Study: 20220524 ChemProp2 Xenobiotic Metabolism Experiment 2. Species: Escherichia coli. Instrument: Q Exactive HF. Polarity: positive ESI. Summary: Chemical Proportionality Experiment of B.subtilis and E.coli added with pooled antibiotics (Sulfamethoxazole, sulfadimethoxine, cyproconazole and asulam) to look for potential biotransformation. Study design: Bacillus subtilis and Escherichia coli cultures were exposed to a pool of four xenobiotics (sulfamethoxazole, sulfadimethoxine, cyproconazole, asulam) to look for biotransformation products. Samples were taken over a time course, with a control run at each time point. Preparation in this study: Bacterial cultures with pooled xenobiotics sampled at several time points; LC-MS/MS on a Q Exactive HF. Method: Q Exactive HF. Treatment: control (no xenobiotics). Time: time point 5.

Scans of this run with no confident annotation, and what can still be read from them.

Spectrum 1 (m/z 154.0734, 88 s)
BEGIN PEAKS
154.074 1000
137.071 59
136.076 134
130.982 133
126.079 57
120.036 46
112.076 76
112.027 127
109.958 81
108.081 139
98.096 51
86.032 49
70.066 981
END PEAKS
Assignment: Neutral losses: C3H6 to 112.027. Low-mass fragments fit 137.071 C7H9N2O+, 112.076 C6H10NO+, 108.081 C7H10N+.

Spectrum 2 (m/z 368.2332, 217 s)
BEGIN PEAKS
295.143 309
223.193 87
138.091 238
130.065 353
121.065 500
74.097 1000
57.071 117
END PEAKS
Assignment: Low-mass fragments fit 138.091 C8H12NO+, 130.065 C9H8N+, 121.065 C8H9O+. Often a marker: 130.065 (indole methylene); isomers are possible.

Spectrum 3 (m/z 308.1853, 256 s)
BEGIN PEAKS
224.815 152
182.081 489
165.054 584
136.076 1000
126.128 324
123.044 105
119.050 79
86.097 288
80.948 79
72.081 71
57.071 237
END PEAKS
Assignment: Tentatively Tyr-C8:0, CCCCCCCC(=O)NC(Cc1ccc(O)cc1)C(=O)O (C17H25NO4, [M+H]+).
Fragment ions: 57.071: C4H9+ | 72.081: C4H10N+ | 86.097: C5H12N+ | 119.050: C8H7O+ | 123.044: C7H7O2+ | 126.128: C8H16N+ | 136.076: C8H10NO+ | 165.054: C9H9O3+ | 182.081: C9H12NO3+
Possible structures for C17H25NO4 [M+H]+ (probability): Tyr-C8:0, CCCCCCCC(=O)NC(Cc1ccc(O)cc1)C(=O)O: 0.69 | other: 0.31

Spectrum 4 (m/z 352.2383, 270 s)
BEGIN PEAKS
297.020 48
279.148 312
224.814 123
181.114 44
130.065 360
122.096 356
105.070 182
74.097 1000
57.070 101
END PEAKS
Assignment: Low-mass fragments fit 130.065 C9H8N+, 122.096 C8H12N+, 105.070 C8H9+, 57.070 C4H9+. Often a marker: 130.065 (indole methylene); isomers are possible.

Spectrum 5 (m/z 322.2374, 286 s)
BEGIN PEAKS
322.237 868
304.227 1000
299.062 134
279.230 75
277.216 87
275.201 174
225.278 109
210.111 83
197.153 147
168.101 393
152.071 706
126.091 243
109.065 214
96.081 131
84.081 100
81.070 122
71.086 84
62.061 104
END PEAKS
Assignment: Likely formula C19H31NO3 ([M+H]+, ion C19H32NO3+).
Fragment ions: 62.061: C2H8NO+ | 71.086: C5H11+ | 81.070: C6H9+ | 84.081: C5H10N+ | 96.081: C6H10N+ | 109.065: C7H9O+ | 126.091: C7H12NO+ | 152.071: C8H10NO2+ | 168.101: C9H14NO2+ | 197.153: C12H21O2+ | 275.201: C18H27O2+ loss of CH5NO | 277.216: C18H29O2+ loss of CH3NO | 304.227: C19H30NO2+ loss of H2O | 322.237: C19H32NO3+ (precursor)

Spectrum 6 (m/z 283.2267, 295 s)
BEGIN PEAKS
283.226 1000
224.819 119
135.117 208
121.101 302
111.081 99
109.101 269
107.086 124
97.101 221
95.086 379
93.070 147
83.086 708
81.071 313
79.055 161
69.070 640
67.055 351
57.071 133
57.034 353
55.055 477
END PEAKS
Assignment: Tentatively the lipid MG 14:1 (C17H32O4, [M+H-H2O]+).
Fragment ions: 55.055: C4H7+ | 57.034: C3H5O+ | 57.071: C4H9+ | 67.055: C5H7+ | 69.070: C5H9+ | 79.055: C6H7+ | 81.071: C6H9+ | 83.086: C6H11+ | 93.070: C7H9+ | 95.086: C7H11+ | 97.101: C7H13+ | 107.086: C8H11+ | 109.101: C8H13+ | 111.081: C7H11O+ | 121.101: C9H13+ | 135.117: C10H15+ | 283.226: C17H31O3+ (precursor)

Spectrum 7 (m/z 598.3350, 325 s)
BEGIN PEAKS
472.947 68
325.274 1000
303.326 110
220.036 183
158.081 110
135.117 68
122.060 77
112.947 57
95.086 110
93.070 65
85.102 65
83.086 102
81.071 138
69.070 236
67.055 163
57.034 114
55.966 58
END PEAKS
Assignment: Ranked ion formulas (unconfirmed): C27H53NO11P+ (76% of fragment height); C29H53KNO9+ (80% of fragment height); C32H49NNaO8+ (76% of fragment height). If right, neutral C27H52NO11P, [M+H]+. Under C27H53NO11P+: main product ions: 325.274 C20H37O3+, 220.036 C7H11NO5P+, 158.081 C7H12NO3+, 135.117 C10H15+, 122.060 C7H8NO+, 95.086 C7H11+, 93.070 C7H9+, 85.102 C6H13+, 83.086 C6H11+, 81.071 C6H9+, 69.070 C5H9+, 67.055 C5H7+, 57.034 C3H5O+.

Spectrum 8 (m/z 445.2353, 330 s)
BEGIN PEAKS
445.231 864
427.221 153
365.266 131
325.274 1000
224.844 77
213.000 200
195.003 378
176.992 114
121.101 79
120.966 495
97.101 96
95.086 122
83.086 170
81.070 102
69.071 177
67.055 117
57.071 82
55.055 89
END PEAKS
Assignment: Low-mass fragments fit 121.101 C9H13+, 97.101 C7H13+, 95.086 C7H11+, 83.086 C6H11+.

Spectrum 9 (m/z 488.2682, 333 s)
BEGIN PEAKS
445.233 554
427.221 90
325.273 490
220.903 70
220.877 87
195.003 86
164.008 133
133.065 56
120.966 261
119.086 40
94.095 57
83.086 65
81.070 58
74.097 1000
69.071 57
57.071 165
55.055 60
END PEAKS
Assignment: Low-mass fragments fit 83.086 C6H11+, 81.070 C6H9+.

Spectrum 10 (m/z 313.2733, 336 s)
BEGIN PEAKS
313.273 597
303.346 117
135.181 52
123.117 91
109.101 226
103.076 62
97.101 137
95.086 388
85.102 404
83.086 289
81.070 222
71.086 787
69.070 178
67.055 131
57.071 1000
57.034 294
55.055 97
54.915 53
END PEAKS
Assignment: Probably MG 16:0, C19H38O4, as [M+H-H2O]+.
Fragment ions: 55.055: C4H7+ | 57.034: C3H5O+ | 57.071: C4H9+ | 67.055: C5H7+ | 69.070: C5H9+ | 71.086: C5H11+ | 81.070: C6H9+ | 83.086: C6H11+ | 85.102: C6H13+ | 95.086: C7H11+ | 97.101: C7H13+ | 103.076: C5H11O2+ | 109.101: C8H13+ | 123.117: C9H15+ | 313.273: C19H37O3+ (precursor)

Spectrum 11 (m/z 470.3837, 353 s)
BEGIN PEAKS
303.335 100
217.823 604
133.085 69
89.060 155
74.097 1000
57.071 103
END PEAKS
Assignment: Best ion formula, uncertain: C27H52NO5+.
Fragment ions: 57.071: C4H9+ | 74.097: C4H12N+

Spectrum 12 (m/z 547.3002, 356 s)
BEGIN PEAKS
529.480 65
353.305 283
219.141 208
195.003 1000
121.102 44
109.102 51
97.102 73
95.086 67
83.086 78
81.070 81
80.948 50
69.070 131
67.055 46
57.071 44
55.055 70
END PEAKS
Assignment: Tentatively the lipid LPG 19:1 (C25H49O9P, [M+Na]+).
Fragment ions: 55.055: C4H7+ | 57.071: C4H9+ | 67.055: C5H7+ | 69.070: C5H9+ | 81.070: C6H9+ | 83.086: C6H11+ | 95.086: C7H11+ | 97.102: C7H13+ | 109.102: C8H13+ | 121.102: C9H13+ | 195.003: C3H9NaO6P+ | 353.305: C22H41O3+

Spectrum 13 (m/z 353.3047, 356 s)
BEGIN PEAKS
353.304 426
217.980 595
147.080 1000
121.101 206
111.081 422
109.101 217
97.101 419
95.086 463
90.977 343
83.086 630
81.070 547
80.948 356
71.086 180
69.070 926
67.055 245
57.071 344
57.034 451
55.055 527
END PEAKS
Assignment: Probably MG 19:1, C22H42O4, as [M+H-H2O]+.
Fragment ions: 55.055: C4H7+ | 57.034: C3H5O+ | 57.071: C4H9+ | 67.055: C5H7+ | 69.070: C5H9+ | 71.086: C5H11+ | 81.070: C6H9+ | 83.086: C6H11+ | 95.086: C7H11+ | 97.101: C7H13+ | 109.101: C8H13+ | 111.081: C7H11O+ | 121.101: C9H13+ | 147.080: C10H11O+ | 353.304: C22H41O3+ (precursor)

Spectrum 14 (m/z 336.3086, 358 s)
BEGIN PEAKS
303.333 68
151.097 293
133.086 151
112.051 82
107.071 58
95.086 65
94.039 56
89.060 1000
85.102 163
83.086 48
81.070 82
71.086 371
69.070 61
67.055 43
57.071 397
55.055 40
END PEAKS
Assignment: Low-mass fragments fit 133.086 C6H13O3+, 112.051 C4H6N3O+, 95.086 C7H11+, 89.060 C4H9O2+, 85.102 C6H13+, 81.070 C6H9+, 69.070 C5H9+. Often a marker: 133.086 (polyethylene glycol unit), 89.060 (polyethylene glycol unit); isomers are possible.

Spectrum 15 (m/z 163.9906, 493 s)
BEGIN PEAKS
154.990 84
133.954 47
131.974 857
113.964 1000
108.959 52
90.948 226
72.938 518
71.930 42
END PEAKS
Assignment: Likely inorganic or metal-containing ion.
